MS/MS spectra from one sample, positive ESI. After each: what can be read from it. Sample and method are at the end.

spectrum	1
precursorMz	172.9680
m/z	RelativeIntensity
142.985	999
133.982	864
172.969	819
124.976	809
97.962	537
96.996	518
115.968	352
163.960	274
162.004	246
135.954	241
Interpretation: Likely inorganic or metal-containing ion. This scan alone may not settle the call. tR 1.2 min.

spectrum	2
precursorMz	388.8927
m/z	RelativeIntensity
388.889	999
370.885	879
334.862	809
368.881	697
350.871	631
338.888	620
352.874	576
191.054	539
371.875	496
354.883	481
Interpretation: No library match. Formula: undetermined. Mass differences fit H2O to 370.885, 2 H2O to 352.874, 3 H2O to 334.862. tR 1.3 min.

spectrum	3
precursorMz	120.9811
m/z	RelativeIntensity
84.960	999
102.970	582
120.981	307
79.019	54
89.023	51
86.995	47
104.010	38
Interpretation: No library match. Formula: undetermined. Mass differences fit H2O to 102.970, 2 H2O to 84.960. tR 1.3 min.

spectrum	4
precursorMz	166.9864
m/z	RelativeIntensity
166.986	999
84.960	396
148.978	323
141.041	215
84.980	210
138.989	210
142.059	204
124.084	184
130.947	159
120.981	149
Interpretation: Likely inorganic or metal-containing ion. This scan alone may not settle the call. tR 1.3 min.

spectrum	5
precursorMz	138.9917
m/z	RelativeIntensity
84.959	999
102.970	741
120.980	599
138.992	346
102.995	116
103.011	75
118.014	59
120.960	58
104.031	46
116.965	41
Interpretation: Probably not a sample metabolite as such: calcium adduct ion, CaCH7O5+. tR 1.3 min.

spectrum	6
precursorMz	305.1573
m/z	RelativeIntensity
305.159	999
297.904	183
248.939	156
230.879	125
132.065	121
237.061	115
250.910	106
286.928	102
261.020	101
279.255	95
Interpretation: Best ion formula, uncertain: C12H26NaO7+. Another ion of the same compound would help confirm this. Some main peaks are unassigned, so the spectrum may be mixed. tR 1.3 min.

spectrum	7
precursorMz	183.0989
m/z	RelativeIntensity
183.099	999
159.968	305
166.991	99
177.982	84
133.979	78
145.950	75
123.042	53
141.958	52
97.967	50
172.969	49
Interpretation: Likely inorganic or metal-containing ion. This scan alone may not settle the call. tR 1.4 min.

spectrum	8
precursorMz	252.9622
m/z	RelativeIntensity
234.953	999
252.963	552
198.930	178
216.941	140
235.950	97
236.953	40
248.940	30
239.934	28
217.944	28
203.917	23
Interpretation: Likely inorganic or metal-containing ion. tR 1.5 min.

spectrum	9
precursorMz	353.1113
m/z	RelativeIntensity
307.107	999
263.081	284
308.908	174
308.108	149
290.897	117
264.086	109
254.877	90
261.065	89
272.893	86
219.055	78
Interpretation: Best ion formula, uncertain: C19H17N2O5+. This scan alone may not settle the call. tR 1.5 min.
Annotated peaks: m/z 307.107 C18H15N2O3+ | m/z 263.081 C16H11N2O2+ | m/z 261.065 C16H9N2O2+

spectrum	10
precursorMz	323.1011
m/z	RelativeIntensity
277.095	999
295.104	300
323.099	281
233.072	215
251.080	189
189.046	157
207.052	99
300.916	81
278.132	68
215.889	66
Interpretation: Best ion formula, uncertain: C18H15N2O4+. This scan alone may not settle the call. tR 1.5 min.
Annotated peaks: m/z 323.099 C18H15N2O4+ (precursor) | m/z 277.095 C17H13N2O2+ | m/z 251.080 C15H11N2O2+ | m/z 233.072 C15H9N2O+

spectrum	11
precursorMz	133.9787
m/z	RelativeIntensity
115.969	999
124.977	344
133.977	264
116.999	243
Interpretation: Likely inorganic or metal-containing ion. tR 1.5 min.

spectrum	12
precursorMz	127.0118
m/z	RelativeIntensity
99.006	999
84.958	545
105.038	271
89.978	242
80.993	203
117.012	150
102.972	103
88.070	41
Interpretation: Likely inorganic or metal-containing ion. This scan alone may not settle the call. tR 1.6 min.

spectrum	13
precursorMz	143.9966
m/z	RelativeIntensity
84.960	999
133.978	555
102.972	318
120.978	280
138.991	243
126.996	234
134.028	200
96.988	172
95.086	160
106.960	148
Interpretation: Likely inorganic or metal-containing ion. This scan alone may not settle the call. tR 1.6 min.

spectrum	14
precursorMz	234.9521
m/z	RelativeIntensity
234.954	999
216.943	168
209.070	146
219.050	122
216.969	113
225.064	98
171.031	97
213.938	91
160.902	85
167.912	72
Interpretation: Likely inorganic or metal-containing ion. This scan alone may not settle the call. tR 1.7 min.

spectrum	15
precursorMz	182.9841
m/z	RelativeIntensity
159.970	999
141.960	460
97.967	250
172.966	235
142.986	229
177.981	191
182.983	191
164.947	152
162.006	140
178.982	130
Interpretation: Likely inorganic or metal-containing ion. This scan alone may not settle the call. tR 1.7 min.

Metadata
Organism: Homo sapiens
Acquired on: maXis
Study design: Skin swabs from healthy women were analysed by LC-MS/MS to study chemical changes on facial skin relevant to a beauty product. Samples come from several skin sites (A and B series, sites 01-03) across panelists and plates, with blanks and a reference personal care product.
This injection: method: C18 reverse phase, ESI positive, maXis; extract: ethanol-water 1:1; material: facial skin swab; clinical group: healthy
Title: Shiseido skin samples
Tags: skin, beauty products
